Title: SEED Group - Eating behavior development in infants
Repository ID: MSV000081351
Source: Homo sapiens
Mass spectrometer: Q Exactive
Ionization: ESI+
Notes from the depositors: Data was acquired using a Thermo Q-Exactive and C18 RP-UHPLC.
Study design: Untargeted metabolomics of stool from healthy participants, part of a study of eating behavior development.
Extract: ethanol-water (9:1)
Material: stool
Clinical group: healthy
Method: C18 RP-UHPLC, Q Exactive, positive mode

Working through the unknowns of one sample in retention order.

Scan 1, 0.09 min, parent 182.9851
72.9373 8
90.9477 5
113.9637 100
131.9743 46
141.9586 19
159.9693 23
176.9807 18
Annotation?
Reads as inorganic or metal-containing ion. Estimated probability 0.80.

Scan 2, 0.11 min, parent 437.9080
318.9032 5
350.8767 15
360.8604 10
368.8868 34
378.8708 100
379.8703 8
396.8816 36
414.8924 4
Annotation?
Reads as inorganic or metal-containing ion. Estimated probability 0.80.

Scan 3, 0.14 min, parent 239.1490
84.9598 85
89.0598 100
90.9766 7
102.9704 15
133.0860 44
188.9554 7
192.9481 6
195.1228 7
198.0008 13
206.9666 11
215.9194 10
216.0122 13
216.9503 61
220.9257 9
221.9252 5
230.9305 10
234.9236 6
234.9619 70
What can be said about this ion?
Likely pentaethylene glycol, OCCOCCOCCOCCOCCO (C10H22O6, [M+H]+). Much of the strong signal is not assigned to this ion.

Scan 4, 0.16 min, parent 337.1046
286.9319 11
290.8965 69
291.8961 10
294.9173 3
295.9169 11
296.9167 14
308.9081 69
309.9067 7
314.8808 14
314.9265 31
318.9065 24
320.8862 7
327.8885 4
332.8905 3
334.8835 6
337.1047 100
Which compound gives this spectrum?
Ion formula C18H18NaO5+; adduct and structure open. This ion alone may not settle the call. Much of the strong signal is not assigned to this ion.

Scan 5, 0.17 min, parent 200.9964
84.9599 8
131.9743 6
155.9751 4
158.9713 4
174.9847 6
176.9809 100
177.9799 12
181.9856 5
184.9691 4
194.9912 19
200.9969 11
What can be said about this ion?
Reads as inorganic or metal-containing ion. Estimated probability 0.80.

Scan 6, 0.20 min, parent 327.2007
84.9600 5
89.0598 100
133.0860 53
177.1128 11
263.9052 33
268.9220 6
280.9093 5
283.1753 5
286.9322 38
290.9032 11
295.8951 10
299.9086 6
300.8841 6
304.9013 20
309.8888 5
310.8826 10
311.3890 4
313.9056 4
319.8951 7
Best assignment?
Likely heptaethylene glycol, OCCOCCOCCOCCOCCOCCOCCO (C14H30O8, [M+H]+). Class: Organooxygen compounds. Estimated probability 0.74.
Peak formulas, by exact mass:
  m/z 89.0598 C4H9O2+
  m/z 177.1128 C8H17O4+
  m/z 283.1753 C12H27O7+ (loss of C2H4O)
Possible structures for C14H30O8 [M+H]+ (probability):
  0.74 heptaethylene glycol, OCCOCCOCCOCCOCCOCCOCCO
  0.26 none of these

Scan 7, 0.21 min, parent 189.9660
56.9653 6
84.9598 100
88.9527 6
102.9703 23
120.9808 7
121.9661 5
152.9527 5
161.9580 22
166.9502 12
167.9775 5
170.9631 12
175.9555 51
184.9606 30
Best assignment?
Reads as inorganic or metal-containing ion. Estimated probability 0.80.

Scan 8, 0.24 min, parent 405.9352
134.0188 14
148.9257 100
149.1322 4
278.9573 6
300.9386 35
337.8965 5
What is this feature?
Reads as inorganic or metal-containing ion. Estimated probability 0.65.

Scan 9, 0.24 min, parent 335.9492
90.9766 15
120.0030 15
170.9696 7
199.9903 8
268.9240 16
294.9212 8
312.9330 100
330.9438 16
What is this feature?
Reads as inorganic or metal-containing ion. Estimated probability 0.80.

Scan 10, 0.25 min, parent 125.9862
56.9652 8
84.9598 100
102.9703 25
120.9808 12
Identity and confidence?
Reads as calcium adduct ion (CaC3H4NO2+). Estimated probability 0.65.

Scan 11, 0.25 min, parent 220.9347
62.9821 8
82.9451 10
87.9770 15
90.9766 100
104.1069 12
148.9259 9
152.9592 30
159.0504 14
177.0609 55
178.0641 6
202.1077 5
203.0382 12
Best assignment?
Reads as inorganic or metal-containing ion. A better scan would help confirm this. Estimated probability 0.78.

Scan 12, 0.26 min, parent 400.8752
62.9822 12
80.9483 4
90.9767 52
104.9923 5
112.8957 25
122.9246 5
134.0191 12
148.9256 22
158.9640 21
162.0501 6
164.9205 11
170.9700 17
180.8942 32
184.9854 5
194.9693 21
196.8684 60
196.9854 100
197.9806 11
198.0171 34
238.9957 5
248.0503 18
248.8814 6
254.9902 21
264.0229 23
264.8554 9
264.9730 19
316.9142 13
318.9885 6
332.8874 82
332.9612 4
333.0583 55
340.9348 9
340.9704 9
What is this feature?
Reads as inorganic or metal-containing ion. Estimated probability 0.65.

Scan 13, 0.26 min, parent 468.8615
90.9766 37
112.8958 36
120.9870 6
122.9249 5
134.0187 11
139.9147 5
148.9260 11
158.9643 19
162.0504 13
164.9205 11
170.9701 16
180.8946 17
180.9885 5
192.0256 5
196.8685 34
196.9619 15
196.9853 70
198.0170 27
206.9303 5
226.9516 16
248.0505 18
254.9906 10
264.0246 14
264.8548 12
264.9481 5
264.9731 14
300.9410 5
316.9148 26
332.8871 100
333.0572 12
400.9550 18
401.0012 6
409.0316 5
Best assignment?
Reads as inorganic or metal-containing ion. Estimated probability 0.65.

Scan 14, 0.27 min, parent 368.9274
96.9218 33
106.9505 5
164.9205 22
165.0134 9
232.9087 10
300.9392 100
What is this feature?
Reads as inorganic or metal-containing ion. Estimated probability 0.80.

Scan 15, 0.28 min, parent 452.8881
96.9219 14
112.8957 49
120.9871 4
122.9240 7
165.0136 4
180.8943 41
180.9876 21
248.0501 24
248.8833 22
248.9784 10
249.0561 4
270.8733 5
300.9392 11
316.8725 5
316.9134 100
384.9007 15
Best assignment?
Reads as inorganic or metal-containing ion. Estimated probability 0.80.

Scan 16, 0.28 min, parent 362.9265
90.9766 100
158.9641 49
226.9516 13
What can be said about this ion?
Reads as salt cluster ion (C5H5O10Na6+). Estimated probability 0.94.
